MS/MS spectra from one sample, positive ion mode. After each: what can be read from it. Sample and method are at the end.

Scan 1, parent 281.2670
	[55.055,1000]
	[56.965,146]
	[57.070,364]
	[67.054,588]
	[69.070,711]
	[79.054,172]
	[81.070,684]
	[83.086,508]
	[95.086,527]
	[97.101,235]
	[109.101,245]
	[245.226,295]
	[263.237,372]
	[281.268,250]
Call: The ion is C18H34NO+. Likely class: Fatty Acyls. What was isolated is the M+1 isotope of that ion. (p = 0.96). Retention 897 s.

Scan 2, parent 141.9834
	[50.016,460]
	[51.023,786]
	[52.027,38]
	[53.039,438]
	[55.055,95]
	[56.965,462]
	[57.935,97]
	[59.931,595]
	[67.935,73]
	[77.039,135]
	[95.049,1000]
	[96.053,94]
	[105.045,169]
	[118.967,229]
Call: No formula scored well. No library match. Retention 881 s.

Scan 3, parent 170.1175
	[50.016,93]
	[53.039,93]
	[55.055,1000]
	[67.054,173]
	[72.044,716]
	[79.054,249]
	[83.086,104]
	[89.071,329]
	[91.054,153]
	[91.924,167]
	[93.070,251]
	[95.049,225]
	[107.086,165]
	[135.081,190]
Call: Likely formula C9H15NO2 ([M+H]+, ion C9H16NO2+). (p = 0.76). Retention 867 s.
Assigned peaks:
- 135.081: C9H11O+
- 107.086: C8H11+
- 95.049: C6H7O+
- 93.070: C7H9+
- 91.054: C7H7+
- 83.086: C6H11+
- 79.054: C6H7+
- 72.044: C3H6NO+
- 67.054: C5H7+
- 55.055: C4H7+
- 53.039: C4H5+

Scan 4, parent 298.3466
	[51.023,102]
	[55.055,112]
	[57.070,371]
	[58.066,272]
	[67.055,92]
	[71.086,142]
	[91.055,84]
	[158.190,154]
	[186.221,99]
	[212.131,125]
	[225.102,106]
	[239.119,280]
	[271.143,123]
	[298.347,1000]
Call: The ion is C20H44N+. Retention 918 s.

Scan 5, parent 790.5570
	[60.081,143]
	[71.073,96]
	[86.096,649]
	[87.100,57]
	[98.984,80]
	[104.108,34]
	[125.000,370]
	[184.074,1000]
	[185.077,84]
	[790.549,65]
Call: Tentatively the lipid PC 34:2;O2 (C42H80NO10P, [M+H]+). (p = 0.64). Retention 857 s.
Assigned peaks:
- 184.074: C5H15NO4P+
- 125.000: C2H6O4P+
- 98.984: H4O4P+
- 86.096: C5H12N+
- 60.081: C3H10N+

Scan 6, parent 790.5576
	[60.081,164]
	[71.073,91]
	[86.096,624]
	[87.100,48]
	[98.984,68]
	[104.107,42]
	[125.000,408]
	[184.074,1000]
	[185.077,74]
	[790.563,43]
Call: Tentatively the lipid PC 34:2;O2 (C42H80NO10P, [M+H]+). (p = 0.64). Retention 833 s.
Assigned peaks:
- 790.563: C42H81NO10P+ precursor
- 184.074: C5H15NO4P+
- 125.000: C2H6O4P+
- 104.107: C5H14NO+
- 98.984: H4O4P+
- 86.096: C5H12N+
- 60.081: C3H10N+

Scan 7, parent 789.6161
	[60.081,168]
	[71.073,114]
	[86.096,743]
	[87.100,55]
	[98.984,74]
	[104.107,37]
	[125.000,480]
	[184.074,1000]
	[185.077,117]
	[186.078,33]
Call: Small ions: 86.096 C5H12N+, 60.081 C3H10N+. No formula scored well. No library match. Retention 850 s.

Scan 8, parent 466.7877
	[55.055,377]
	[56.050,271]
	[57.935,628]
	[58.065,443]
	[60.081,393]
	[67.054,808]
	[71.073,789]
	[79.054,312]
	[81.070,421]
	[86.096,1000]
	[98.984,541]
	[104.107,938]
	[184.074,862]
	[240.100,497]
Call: Small ions: 104.107 C5H14NO+, 86.096 C5H12N+, 81.070 C6H9+, 79.054 C6H7+, 67.054 C5H7+, 60.081 C3H10N+, 58.065 C3H8N+, 56.050 C3H6N+, 55.055 C4H7+. No formula scored well. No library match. Retention 783 s.

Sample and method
Species: Homo sapiens
MS platform: Q Exactive
Material: plasma
Clinical group: first episode psychosis
Data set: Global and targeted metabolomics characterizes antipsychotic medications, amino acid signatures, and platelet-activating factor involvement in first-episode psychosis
